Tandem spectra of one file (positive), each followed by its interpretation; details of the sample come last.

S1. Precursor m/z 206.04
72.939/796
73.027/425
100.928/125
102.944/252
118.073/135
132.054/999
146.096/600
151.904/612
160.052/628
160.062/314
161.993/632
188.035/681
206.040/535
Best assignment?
Reads as inorganic or metal-containing ion. A better scan would help confirm this. Estimated probability 0.78. It comes off at 141 s.

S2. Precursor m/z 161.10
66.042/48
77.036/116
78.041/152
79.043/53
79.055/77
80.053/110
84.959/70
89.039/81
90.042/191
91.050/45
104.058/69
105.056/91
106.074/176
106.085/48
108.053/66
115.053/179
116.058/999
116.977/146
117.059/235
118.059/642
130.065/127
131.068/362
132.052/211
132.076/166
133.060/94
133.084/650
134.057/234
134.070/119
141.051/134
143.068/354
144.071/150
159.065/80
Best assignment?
Reads as inorganic or metal-containing ion. A better scan would help confirm this. Estimated probability 0.78. It comes off at 141 s.

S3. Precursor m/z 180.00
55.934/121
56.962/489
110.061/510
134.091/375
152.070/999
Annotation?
Reads as inorganic or metal-containing ion. A better scan would help confirm this. Estimated probability 0.78. It comes off at 142 s.

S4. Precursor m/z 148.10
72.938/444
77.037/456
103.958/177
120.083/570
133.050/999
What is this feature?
Reads as inorganic or metal-containing ion. A better scan would help confirm this. Estimated probability 0.78. It comes off at 141 s.

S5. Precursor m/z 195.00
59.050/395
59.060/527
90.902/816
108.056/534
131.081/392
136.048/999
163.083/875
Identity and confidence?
Reads as inorganic or metal-containing ion. A better scan would help confirm this. Estimated probability 0.78. It comes off at 142 s.

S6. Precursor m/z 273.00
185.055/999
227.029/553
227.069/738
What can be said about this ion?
Reads as inorganic or metal-containing ion. A better scan would help confirm this. Estimated probability 0.78. It comes off at 142 s.

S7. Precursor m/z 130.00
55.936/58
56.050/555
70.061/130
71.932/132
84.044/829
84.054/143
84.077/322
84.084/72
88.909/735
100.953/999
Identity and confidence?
Reads as inorganic or metal-containing ion. A better scan would help confirm this. Estimated probability 0.78. It comes off at 142 s.

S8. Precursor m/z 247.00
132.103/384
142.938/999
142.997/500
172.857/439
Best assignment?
Reads as inorganic or metal-containing ion. A better scan would help confirm this. Estimated probability 0.78. It comes off at 142 s.

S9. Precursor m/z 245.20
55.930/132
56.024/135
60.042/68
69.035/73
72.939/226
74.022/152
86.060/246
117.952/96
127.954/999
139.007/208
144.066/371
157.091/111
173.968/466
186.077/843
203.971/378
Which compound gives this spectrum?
Reads as inorganic or metal-containing ion. A better scan would help confirm this. Estimated probability 0.78. It comes off at 142 s.

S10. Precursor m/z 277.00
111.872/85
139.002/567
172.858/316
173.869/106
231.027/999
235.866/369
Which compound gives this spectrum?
Reads as inorganic or metal-containing ion. A better scan would help confirm this. Estimated probability 0.78. It comes off at 142 s.

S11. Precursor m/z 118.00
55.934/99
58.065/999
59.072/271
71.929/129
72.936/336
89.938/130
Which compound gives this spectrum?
Reads as inorganic or metal-containing ion. Estimated probability 0.80. It comes off at 141 s.

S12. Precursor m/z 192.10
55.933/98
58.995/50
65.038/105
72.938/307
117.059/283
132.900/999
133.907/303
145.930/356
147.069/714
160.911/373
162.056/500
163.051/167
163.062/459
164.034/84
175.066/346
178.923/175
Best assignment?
Reads as inorganic or metal-containing ion. A better scan would help confirm this. Estimated probability 0.78. It comes off at 141 s.

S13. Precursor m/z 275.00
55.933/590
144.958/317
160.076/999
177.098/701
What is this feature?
Reads as inorganic or metal-containing ion. A better scan would help confirm this. Estimated probability 0.78. It comes off at 142 s.

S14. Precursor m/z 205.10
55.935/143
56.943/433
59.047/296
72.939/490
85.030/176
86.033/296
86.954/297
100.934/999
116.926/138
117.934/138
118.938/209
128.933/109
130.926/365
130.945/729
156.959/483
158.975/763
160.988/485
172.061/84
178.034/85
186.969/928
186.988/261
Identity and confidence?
Reads as inorganic or metal-containing ion. A better scan would help confirm this. Estimated probability 0.78. It comes off at 142 s.

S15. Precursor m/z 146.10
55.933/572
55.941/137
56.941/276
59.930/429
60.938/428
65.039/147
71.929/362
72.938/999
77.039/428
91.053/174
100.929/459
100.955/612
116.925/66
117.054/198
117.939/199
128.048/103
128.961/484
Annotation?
Reads as inorganic or metal-containing ion. A better scan would help confirm this. Estimated probability 0.78. It comes off at 141 s.

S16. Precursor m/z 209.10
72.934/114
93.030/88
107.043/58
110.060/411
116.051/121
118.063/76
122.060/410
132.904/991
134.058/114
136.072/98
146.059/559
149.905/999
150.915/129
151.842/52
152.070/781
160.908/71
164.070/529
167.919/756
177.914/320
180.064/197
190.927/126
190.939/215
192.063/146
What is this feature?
Reads as inorganic or metal-containing ion. A better scan would help confirm this. Estimated probability 0.78. It comes off at 142 s.

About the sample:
Sample origin: Mus musculus
Instrument: ABI Sciex 5600 TripleTOF
Sample: genotype: Ahr heterozygous (Ahr+/-); treatment: none (chow diet); material: serum; chromatography: Reversed phase; ACQUITY UPLC BEH C18 (100 x 2.1mm,1.7um)
Data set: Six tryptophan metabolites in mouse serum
